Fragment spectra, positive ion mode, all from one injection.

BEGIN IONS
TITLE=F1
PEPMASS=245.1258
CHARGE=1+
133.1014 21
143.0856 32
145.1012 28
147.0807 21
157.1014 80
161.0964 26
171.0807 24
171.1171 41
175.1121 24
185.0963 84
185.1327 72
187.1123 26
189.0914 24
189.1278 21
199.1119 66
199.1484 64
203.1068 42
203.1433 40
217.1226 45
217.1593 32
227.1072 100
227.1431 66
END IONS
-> The ion is C12H18N2NaO2+. Another ion of the same compound would help confirm this. tR 14.9 min.

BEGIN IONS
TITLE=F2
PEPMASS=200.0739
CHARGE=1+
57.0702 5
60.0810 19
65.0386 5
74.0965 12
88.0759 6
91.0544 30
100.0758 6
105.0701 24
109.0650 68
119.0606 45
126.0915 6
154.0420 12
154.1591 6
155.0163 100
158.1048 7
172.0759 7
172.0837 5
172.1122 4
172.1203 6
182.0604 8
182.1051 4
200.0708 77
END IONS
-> Mass differences fit C2H7N to 155.0163. Low-mass fragments fit 126.0915 C7H12NO+, 109.0650 C7H9O+, 105.0701 C8H9+, 100.0758 C5H10NO+, 91.0544 C7H7+, 88.0759 C4H10NO+, 74.0965 C4H12N+, 60.0810 C3H10N+, 57.0702 C4H9+. Commonly read as 91.0544 (benzyl or tropylium), though other structures fit. tR 14.9 min.

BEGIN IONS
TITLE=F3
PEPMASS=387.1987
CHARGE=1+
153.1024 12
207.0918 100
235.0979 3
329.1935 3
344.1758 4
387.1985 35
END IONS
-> The ion is C17H32NaO8+. Another ion of the same compound would help confirm this. Much of the strong signal is not assigned to this ion. tR 14.9 min.

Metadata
Mass spectrometer: Q Exactive HF
This injection: extract: solid-phase extraction (HLB disk), acetonitrile/water 10:90; material: river surface water; method: LC-HRMS Q Exactive HF, positive mode; setting: river, Luxembourg monitoring
Data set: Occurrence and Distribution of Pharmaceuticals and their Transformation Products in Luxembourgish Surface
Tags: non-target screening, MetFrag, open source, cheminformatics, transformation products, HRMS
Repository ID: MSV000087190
